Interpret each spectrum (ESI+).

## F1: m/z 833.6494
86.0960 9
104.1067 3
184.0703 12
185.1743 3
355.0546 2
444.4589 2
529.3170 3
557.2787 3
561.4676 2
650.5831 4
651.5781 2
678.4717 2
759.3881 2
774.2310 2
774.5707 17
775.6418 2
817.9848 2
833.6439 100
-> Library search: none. Formula: undetermined. Small ions: 104.1067 C5H14NO+, 86.0960 C5H12N+. Often a marker: 104.1067 (choline), 86.0960 (leucine or isoleucine immonium); isomers are possible. Observed at 591 s.

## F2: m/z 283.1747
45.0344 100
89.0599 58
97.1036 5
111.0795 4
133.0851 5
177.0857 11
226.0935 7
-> [M+H]+ of C12H26O7; best candidate, uncertain: Hexaethylene glycol, OCCOCCOCCOCCOCCOCCO. This spectrum alone may not be enough to confirm it. Observed at 600 s.
Annotated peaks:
m/z 45.0344 C2H5O+
m/z 89.0599 C4H9O2+
m/z 133.0851 C6H13O3+
Chance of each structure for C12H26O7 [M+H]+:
Hexaethylene glycol, OCCOCCOCCOCCOCCOCCO (0.58)
not listed (0.42)

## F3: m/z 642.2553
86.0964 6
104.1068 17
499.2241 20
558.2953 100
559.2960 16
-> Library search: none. Formula: undetermined. Small ions: 104.1068 C5H14NO+, 86.0964 C5H12N+. Often a marker: 104.1068 (choline); isomers are possible. Observed at 648 s.

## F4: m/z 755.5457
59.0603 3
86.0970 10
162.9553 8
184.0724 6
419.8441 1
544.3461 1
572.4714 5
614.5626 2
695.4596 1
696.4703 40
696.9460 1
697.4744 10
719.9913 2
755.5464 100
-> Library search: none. Formula: undetermined. Precursor loses C3H9N to 696.4703. Small ions: 86.0970 C5H12N+, 59.0603 C2H7N2+. Observed at 638 s.

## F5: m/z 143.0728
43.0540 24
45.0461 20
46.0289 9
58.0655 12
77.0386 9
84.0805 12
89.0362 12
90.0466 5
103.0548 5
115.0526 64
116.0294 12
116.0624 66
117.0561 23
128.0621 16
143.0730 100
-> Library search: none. Formula: undetermined. Precursor loses HCN to 116.0624. Small ions: 103.0548 C8H7+, 77.0386 C6H5+. Observed at 532 s.

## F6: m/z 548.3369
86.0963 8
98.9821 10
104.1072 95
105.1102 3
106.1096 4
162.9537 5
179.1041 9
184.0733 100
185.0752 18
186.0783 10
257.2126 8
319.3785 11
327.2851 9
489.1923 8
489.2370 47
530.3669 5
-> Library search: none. Formula: undetermined. Small ions: 104.1072 C5H14NO+, 86.0963 C5H12N+. Often a marker: 104.1072 (choline); isomers are possible. Observed at 655 s.

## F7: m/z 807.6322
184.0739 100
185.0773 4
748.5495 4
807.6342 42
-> Ion formula probably C45H89N2NaO6P+. This scan alone may not settle the call. Observed at 567 s.

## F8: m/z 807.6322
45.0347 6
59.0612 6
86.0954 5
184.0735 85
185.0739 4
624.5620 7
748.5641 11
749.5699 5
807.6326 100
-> Ion formula probably C45H89N2NaO6P+. This ion alone may not settle the call. Observed at 598 s.
Annotated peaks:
m/z 59.0612 C2H7N2+
m/z 86.0954 C5H12N+
m/z 748.5641 C42H80NNaO6P+ (loss of C3H9N)
m/z 807.6326 C45H89N2NaO6P+ precursor

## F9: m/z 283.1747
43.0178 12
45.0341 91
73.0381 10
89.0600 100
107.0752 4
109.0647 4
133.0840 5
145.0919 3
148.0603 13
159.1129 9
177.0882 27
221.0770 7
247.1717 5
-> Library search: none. Formula candidates: C12H27O7+ (score 0.54, explains 46%). If right, neutral C12H26O7, [M+H]+. If C12H27O7+: fragment formulas: 89.0600 C4H9O2+, 45.0341 C2H5O+, 43.0178 C2H3O+. Observed at 560 s.

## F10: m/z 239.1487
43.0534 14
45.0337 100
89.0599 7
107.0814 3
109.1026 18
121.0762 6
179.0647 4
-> Likely pentaethylene glycol, OCCOCCOCCOCCOCCO (C10H22O6, [M+H]+). Observed at 617 s.
Annotated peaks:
m/z 43.0534 C3H7+
m/z 45.0337 C2H5O+
m/z 89.0599 C4H9O2+ (*CCOCCO)
Chance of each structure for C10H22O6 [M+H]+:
pentaethylene glycol, OCCOCCOCCOCCOCCO (0.79)
not listed (0.21)

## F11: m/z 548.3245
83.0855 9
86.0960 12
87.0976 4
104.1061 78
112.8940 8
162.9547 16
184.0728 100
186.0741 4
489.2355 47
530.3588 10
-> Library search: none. Formula: undetermined. Small ions: 104.1061 C5H14NO+, 86.0960 C5H12N+, 83.0855 C6H11+. Often a marker: 104.1061 (choline); isomers are possible. Observed at 658 s.

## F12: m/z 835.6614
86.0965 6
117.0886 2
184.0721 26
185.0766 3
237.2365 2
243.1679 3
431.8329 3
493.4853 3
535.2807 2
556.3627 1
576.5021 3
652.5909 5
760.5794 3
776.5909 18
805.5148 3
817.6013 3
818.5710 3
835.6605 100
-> Ion formula probably C47H93N2NaO6P+. Observed at 534 s.
Annotated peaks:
m/z 86.0965 C5H12N+
m/z 243.1679 C10H24N2NaO3+
m/z 776.5909 C44H84NNaO6P+ (loss of C3H9N)
m/z 835.6605 C47H93N2NaO6P+ precursor

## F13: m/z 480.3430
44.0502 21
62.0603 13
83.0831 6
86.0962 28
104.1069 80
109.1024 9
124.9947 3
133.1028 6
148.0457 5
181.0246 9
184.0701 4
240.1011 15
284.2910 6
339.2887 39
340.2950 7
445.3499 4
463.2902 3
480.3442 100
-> C24H51NO6P+; most likely C24H50NO6P as [M+H]+. No structure assigned. Likely class: Glycerophospholipids. Observed at 557 s.
Annotated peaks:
m/z 44.0502 C2H6N+
m/z 62.0603 C2H8NO+
m/z 86.0962 C5H12N+
m/z 104.1069 C5H14NO+
m/z 339.2887 C21H39O3+
m/z 480.3442 C24H51NO6P+ precursor

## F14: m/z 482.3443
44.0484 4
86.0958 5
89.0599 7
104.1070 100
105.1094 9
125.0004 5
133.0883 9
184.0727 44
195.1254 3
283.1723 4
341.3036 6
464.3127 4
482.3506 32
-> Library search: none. Formula: undetermined. Small ions: 104.1070 C5H14NO+, 89.0599 C4H9O2+, 86.0958 C5H12N+. Often a marker: 104.1070 (choline); isomers are possible. Observed at 557 s.

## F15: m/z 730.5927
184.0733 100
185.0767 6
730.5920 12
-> Probably SM 36:2;O2, C41H81N2O6P, as [M+H]+. What was isolated is the M+1 isotope of that ion. Observed at 608 s.

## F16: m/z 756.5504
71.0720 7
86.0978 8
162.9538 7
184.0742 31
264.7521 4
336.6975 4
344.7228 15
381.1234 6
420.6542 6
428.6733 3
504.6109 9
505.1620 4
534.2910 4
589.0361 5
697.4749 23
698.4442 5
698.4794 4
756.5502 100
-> Ion formula probably C42H79NO8P+. Observed at 645 s.

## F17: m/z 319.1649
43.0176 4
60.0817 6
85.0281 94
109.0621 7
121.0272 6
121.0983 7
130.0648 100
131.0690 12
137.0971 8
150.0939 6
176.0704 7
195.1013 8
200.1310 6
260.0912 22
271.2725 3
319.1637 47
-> C17H23N2O4+; most likely C17H22N2O4 as [M+H]+. No structure assigned. Likely class: Indoles and derivatives. Observed at 592 s.
Annotated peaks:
m/z 85.0281 C4H5O2+
m/z 130.0648 C9H8N+
m/z 176.0704 C10H10NO2+
m/z 195.1013 C11H15O3+
m/z 260.0912 C14H14NO4+ (loss of C3H9N)
m/z 319.1637 C17H23N2O4+ precursor
Chance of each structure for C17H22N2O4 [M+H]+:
C[N+](C)(C)CC(CC(=O)[O-])OC(=O)Cc1c[nH]c2ccccc12 (0.36)
not listed (0.64)

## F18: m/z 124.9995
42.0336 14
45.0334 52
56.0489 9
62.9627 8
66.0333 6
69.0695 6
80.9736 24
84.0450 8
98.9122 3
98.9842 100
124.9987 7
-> C2H6O4P+; most likely C2H5O4P as [M+H]+. No structure assigned. Observed at 593 s.
Annotated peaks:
m/z 45.0334 C2H5O+ (loss of HPO3)
m/z 80.9736 H2O3P+ (loss of C2H4O)
m/z 98.9842 H4O4P+ (loss of C2H2)
m/z 124.9987 C2H6O4P+ precursor
Chance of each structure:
O=P1(O)OCCO1 as [M+H]+ (0.39)
2-Hydroxyethyl phosphate, O=P(O)(O)OCCO as [M+H-H2O]+ (0.08)
not listed (0.53)

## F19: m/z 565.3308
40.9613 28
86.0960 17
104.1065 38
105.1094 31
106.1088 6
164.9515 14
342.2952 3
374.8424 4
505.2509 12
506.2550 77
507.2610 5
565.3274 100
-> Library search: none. Formula: undetermined. Small ions: 104.1065 C5H14NO+, 86.0960 C5H12N+. Often a marker: 104.1065 (choline), 86.0960 (leucine or isoleucine immonium); isomers are possible. Observed at 668 s.

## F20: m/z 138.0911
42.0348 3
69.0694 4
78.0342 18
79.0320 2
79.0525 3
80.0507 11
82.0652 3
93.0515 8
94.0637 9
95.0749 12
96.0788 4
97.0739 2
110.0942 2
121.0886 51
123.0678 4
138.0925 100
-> The ion is C8H12NO+. This scan alone may not settle the call. Observed at 552 s.
Annotated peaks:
m/z 69.0694 C5H9+ (loss of C3H3NO)
m/z 78.0342 C5H4N+ (loss of C3H8O)
m/z 82.0652 C5H8N+ (loss of C3H4O)
m/z 121.0886 C8H11N+•
m/z 138.0925 C8H12NO+ precursor
Chance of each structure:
2,4,6-Trimethylpyridine 1-oxide, Cc1cc(C)[n+]([O-])c(C)c1 as [M+H]+ (0.23)
1-hydroxy-2,4,5-trimethylpyridin-1-ium, Cc1cc(C)[n+](O)cc1C as [M]+ (0.12)
1-hydroxy-2,3,6-trimethylpyridin-1-ium, Cc1ccc(C)[n+](O)c1C as [M]+ (0.09)
1-hydroxy-2,3,4-trimethylpyridin-1-ium, Cc1cc[n+](O)c(C)c1C as [M]+ (0.06)
2,3,5-trimethyl-1-oxidopyridin-1-ium, Cc1cc(C)c(C)[n+]([O-])c1 as [M+H]+ (0.04)
not listed (0.46)

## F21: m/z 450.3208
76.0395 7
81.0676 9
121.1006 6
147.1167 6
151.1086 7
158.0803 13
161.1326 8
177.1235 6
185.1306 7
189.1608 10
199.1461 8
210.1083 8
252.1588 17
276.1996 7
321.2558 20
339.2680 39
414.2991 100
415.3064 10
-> [M+H]+ of C26H43NO5; probably glycodeoxycholic acid, CC(CCC(=O)NCC(=O)O)C1CCC2C3CCC4CC(O)CCC4(C)C3CC(O)C12C or a near isomer. Observed at 550 s.
Annotated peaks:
m/z 76.0395 C2H6NO2+
m/z 121.1006 C9H13+
m/z 147.1167 C11H15+
m/z 158.0803 C7H12NO3+
m/z 161.1326 C12H17+
m/z 252.1588 C14H22NO3+
m/z 321.2558 C24H33+
m/z 339.2680 C24H35O+
m/z 414.2991 C26H40NO3+ (loss of 2 H2O)
Chance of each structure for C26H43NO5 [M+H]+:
glycodeoxycholic acid, CC(CCC(=O)NCC(=O)O)C1CCC2C3CCC4CC(O)CCC4(C)C3CC(O)C12C (0.35)
Glycohyodeoxycholic acid, CC(CCC(=O)NCC(=O)O)C1CCC2C3CC(O)C4CC(O)CCC4(C)C3CCC12C (0.03)
not listed (0.62)

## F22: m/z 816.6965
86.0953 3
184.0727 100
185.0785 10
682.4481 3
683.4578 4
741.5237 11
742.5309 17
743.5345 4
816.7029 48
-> A weak lead: SM 42:1;O2, C47H95N2O6P, [M+H]+. What was isolated is the M+1 isotope of that ion. Observed at 626 s.

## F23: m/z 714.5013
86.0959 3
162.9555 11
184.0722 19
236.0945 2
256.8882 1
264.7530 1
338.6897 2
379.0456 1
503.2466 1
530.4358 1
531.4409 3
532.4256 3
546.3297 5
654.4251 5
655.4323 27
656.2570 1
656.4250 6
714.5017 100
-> C37H74NNaO8P+; most likely C37H74NO8P as [M+Na]+. No structure assigned. Likely class: Glycerophospholipids. Observed at 641 s.
Annotated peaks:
m/z 86.0959 C5H12N+
m/z 531.4409 C34H59O4+
m/z 655.4323 C34H65NaO8P+ (loss of C3H9N)
m/z 656.4250 C33H64NNaO8P+ (loss of C4H10)
m/z 714.5017 C37H74NNaO8P+ precursor

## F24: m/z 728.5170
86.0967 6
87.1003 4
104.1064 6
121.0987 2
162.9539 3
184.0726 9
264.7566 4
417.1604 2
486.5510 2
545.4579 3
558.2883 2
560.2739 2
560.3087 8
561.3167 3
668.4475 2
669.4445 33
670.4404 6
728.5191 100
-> A weak lead: PC 30:0, C38H76NO8P, [M+Na]+. Observed at 656 s.
Annotated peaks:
m/z 86.0967 C5H12N+
m/z 104.1064 C5H14NO+
m/z 545.4579 C35H61O4+
m/z 669.4445 C35H67NaO8P+ (loss of C3H9N)
m/z 670.4404 C34H66NNaO8P+ (loss of C4H10)
m/z 728.5191 C38H76NNaO8P+ precursor

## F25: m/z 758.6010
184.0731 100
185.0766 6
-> C43H85NO7P+; most likely C43H84NO7P as [M+H]+. No structure assigned. Likely class: Glycerophospholipids. Observed at 586 s.
Annotated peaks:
m/z 184.0731 C5H15NO4P+

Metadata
Source: Homo sapiens
Acquired on: 6545 Q-TOF LC/MS
Study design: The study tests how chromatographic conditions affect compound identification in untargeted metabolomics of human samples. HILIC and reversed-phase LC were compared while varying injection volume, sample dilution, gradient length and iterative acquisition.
Dose: 10 uL injection
Data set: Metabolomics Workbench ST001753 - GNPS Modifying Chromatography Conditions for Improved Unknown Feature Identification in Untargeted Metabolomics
Keywords: GNPS
